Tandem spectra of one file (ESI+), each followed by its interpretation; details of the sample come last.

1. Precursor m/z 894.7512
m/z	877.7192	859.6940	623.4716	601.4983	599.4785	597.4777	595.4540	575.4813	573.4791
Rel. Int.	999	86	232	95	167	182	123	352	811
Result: Ion formula C57H100NO6+; adduct and structure open. Observed at 26.5 min.

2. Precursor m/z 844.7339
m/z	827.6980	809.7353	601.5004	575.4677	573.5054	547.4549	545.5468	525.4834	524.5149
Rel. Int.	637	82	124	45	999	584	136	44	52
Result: Ion formula C53H98NO6+; adduct and structure open. This scan alone may not settle the call. Observed at 26.5 min.

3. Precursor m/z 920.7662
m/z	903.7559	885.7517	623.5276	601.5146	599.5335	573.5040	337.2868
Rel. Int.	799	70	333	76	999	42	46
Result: Ion formula probably C59H102NO6+. This scan alone may not settle the call. Some main peaks are unassigned, so the spectrum may be mixed. Observed at 26.5 min.

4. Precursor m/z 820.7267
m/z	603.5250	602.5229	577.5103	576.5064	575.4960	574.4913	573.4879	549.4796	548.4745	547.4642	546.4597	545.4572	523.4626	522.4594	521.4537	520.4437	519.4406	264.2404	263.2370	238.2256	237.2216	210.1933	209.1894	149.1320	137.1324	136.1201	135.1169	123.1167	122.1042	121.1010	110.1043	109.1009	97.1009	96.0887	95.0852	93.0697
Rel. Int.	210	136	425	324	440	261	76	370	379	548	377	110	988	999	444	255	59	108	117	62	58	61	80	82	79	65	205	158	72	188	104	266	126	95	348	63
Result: Low-mass fragments fit 149.1320 C11H17+, 137.1324 C10H17+, 135.1169 C10H15+, 123.1167 C9H15+, 121.1010 C9H13+, 109.1009 C8H13+, 97.1009 C7H13+, 95.0852 C7H11+, 93.0697 C7H9+. Observed at 26.5 min.

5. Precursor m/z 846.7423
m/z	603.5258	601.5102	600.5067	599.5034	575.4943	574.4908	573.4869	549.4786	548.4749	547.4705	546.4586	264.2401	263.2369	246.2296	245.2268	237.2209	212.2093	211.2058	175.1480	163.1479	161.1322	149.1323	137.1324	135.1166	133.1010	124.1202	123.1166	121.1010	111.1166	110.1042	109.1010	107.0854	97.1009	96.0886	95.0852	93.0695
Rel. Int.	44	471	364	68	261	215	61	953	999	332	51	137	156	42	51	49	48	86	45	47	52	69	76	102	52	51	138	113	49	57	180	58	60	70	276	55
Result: Ion formula probably C53H98NO6+. The selected precursor is its M+2 isotope peak. Observed at 26.6 min.

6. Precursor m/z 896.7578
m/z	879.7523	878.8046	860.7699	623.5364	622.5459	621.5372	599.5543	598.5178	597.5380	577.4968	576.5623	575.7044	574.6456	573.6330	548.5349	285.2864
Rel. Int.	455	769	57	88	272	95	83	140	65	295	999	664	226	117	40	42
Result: Ion formula probably C57H100NO6+. The selected precursor is its M+2 isotope peak. Observed at 26.6 min.

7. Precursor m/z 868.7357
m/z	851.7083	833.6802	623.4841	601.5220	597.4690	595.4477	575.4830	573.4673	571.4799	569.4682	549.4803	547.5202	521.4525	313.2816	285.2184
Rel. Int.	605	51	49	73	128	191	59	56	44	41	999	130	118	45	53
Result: Ion formula C55H98NO6+; adduct and structure open. Observed at 26.6 min.

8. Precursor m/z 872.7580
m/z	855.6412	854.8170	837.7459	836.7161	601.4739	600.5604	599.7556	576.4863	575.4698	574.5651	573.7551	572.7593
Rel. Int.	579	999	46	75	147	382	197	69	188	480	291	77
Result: Ion formula probably C55H100NO6+. The selected precursor is its M+2 isotope peak. Observed at 26.6 min.

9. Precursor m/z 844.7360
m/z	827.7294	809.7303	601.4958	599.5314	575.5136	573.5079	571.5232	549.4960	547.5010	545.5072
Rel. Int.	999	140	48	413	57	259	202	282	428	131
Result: Ion formula C53H98NO6+; adduct and structure open. Observed at 26.6 min.

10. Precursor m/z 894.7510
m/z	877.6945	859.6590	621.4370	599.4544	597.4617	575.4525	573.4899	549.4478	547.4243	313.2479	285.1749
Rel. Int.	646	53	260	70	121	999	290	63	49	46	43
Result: Ion formula probably C57H100NO6+. (p = 0.80). Observed at 26.6 min.
Peaks:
  575.4525 = C35H61NO5+•
  573.4899 = C40H63NO+•

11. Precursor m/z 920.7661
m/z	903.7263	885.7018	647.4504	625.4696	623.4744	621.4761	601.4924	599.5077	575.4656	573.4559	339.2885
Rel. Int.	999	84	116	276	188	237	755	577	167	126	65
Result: Ion formula probably C59H102NO6+. Observed at 26.7 min.

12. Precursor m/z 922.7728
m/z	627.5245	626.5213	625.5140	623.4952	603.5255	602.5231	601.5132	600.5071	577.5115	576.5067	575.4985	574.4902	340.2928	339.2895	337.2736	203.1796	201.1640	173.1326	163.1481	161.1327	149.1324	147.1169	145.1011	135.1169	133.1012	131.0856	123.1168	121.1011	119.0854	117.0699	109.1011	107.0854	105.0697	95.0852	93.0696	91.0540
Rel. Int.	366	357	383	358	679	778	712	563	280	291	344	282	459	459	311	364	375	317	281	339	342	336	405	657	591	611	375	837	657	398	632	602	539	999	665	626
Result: Ion formula probably C59H102NO6+. Observed at 26.7 min.

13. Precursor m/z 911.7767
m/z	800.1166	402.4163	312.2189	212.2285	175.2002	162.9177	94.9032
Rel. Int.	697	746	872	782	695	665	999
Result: Ion formula probably C57H103N2O6+. Another ion of the same compound would help confirm this. Observed at 26.7 min.

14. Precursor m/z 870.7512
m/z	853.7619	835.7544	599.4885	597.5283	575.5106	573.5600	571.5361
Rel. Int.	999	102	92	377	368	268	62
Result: Ion formula C55H100NO6+; adduct and structure open. Some main peaks are unassigned, so the spectrum may be mixed. Observed at 26.7 min.

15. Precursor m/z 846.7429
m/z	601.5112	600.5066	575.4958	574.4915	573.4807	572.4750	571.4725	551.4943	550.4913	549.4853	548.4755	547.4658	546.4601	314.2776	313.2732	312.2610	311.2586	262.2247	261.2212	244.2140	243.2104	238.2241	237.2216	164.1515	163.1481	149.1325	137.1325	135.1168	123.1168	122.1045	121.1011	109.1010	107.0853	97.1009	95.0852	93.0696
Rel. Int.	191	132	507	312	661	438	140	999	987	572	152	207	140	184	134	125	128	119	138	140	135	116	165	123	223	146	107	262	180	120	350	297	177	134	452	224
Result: Ion formula C53H98NO6+; adduct and structure open. The selected precursor is its M+2 isotope peak. Observed at 26.7 min.

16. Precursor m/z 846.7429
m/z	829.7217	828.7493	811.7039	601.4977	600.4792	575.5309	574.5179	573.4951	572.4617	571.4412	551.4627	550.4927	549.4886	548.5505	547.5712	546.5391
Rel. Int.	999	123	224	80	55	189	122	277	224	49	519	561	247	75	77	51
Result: Ion formula probably C53H98NO6+. The selected precursor is its M+2 isotope peak. Observed at 26.7 min.

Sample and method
Source: Homo sapiens
Method: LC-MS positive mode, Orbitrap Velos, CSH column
Extract: modified Folch chloroform/methanol
Material: plasma
Dataset: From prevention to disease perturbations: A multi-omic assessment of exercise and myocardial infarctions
